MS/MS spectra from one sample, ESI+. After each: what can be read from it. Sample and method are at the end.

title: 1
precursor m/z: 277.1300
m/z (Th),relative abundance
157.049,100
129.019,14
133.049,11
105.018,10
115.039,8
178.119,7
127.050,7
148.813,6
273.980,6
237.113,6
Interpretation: Low-mass fragments fit 115.039 C5H7O3+, 105.018 C3H5O4+. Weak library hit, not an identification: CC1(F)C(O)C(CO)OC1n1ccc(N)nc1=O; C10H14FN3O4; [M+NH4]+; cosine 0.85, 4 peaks. It comes off at 736 s.

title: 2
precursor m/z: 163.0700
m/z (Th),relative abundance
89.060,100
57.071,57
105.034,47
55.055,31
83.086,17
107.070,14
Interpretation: Low-mass fragments fit 107.070 C4H11O3+, 89.060 C4H9O2+. Commonly read as 89.060 (polyethylene glycol unit), though other structures fit. It comes off at 736 s.

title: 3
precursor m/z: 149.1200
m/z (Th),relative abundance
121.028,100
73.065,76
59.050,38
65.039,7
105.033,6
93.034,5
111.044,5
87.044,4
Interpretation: No confident match or formula. It comes off at 738 s.

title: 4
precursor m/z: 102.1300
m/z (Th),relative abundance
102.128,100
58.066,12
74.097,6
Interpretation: Likely formula C6H15N ([M+H]+, ion C6H16N+). Class: Organonitrogen compounds. It comes off at 739 s.
Possible structures for C6H15N [M+H]+ (probability): Triethylamine, CCN(CC)CC: 12%; hexylamine, CCCCCCN: 11%; other: 77%
Annotated peaks: 58.066 = C3H8N+ loss of C3H8; 74.097 = C4H12N+ loss of C2H4; 102.128 = C6H16N+ precursor

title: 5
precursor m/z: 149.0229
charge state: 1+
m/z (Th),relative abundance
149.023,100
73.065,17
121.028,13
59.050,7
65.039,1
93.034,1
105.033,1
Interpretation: Ion formula probably C8H5O3+. A better scan would help confirm this. It comes off at 740 s.

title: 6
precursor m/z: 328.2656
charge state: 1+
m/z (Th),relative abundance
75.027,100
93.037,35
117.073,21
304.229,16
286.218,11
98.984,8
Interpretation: Precursor loses C3H6 to 286.218. Ranked ion formulas (unconfirmed): C19H38NOS+, score 0.28. It comes off at 741 s.

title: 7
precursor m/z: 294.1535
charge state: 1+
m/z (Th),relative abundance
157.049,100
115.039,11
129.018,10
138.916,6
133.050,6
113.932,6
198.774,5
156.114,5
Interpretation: [M+NH4]+ of C12H20O7, probably Triethyl citrate, CCOC(=O)CC(O)(CC(=O)OCC)C(=O)OCC. It comes off at 742 s.
Possible structures for C12H20O7 [M+NH4]+ (probability): Triethyl citrate, CCOC(=O)CC(O)(CC(=O)OCC)C(=O)OCC: 86%; other: 14%
Annotated peaks: 115.039 = C5H7O3+; 129.018 = C5H5O4+; 133.050 = C5H9O4+; 157.049 = C7H9O4+

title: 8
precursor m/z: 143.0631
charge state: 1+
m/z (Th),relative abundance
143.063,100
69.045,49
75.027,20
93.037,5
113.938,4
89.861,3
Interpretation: Likely formula C6H10N2S ([M+H]+, ion C6H11N2S+). A better scan would help confirm this. It comes off at 746 s.
Possible structures for C6H10N2S [M+H]+ (probability): 3-imidazol-1-ylpropane-1-thiol, SCCCn1ccnc1: 39%; 1-imidazol-1-ylpropane-2-thiol, CC(S)Cn1ccnc1: 3%; other: 58%
Annotated peaks: 69.045 = C3H5N2+ loss of C3H6S; 75.027 = C3H7S+ loss of C3H4N2; 143.063 = C6H11N2S+ precursor

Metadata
Listed for the study as a whole: Bacteria, Fungi
MS platform: Q Exactive Plus
Material: building material coupon swab
Setting: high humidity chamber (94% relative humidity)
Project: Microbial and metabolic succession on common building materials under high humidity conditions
Keywords: metabolomics, built environment
MassIVE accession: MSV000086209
